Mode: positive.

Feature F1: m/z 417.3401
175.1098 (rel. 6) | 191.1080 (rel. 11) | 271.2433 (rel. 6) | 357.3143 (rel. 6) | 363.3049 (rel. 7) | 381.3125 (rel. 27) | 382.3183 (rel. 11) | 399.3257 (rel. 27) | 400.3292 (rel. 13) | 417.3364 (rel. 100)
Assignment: Tentative composition C27H45O3+. Confidence 0.87. Elutes at 9.7 min.
Fragment ions: 417.3364 precursor | 399.3257 C27H43O2+ | 381.3125 C27H41O+ | 363.3049 C27H39+ | 357.3143 C25H41O+ | 271.2433 C20H31+ | 191.1080 C12H15O2+ | 175.1098 C12H15O+
Structure candidates for C27H44O3 [M+H]+, most likely first: 30% Tacalcitol, C=C1C(=CC=C2CCCC3(C)C2CCC3C(C)CCC(O)C(C)C)CC(O)CC1O | 24% Secalciferol, C=C1CCC(O)CC1=CC=C1CCCC2(C)C1CCC2C(C)CCC(O)C(C)(C)O | 6% 1alpha,25-Dihydroxy-previtamin D3, CC1=C(C=CC2=CCCC3(C)C2CCC3C(C)CCCC(C)(C)O)CC(O)CC1O | 40% other

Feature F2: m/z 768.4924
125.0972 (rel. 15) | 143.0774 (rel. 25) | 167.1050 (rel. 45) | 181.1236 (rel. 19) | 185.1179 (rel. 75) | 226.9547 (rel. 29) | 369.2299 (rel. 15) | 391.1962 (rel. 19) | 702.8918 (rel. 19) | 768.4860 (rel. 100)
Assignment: Tentative composition C41H70NO12+. Confidence 0.58. Elutes at 9.7 min.
Fragment ions: 768.4860 precursor | 391.1962 C18H31O9+ | 185.1179 C10H17O3+ | 181.1236 C11H17O2+ | 167.1050 C10H15O2+ | 125.0972 C8H13O+

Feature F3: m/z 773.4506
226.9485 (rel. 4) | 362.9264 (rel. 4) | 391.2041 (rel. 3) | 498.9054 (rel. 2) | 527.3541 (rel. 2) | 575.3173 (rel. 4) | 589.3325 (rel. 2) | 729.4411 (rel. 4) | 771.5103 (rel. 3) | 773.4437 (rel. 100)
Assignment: Tentatively Monactin, CCC1CC2CCC(O2)C(C)C(=O)OC(C)CC2CCC(O2)C(C)C(=O)OC(C)CC2CCC(O2)C(C)C(=O)OC(C)CC2CCC(O2)C(C)C(=O)O1 (C41H66O12, [M+Na]+). Elutes at 9.7 min.

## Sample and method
Organism or sample type: Cyanobacteria
Mass spectrometer: maXis
Preparation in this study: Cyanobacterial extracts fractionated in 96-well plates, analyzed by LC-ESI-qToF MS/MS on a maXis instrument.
Method: LC-ESI-qToF MS/MS, maXis
Data set: Cyanobacteria
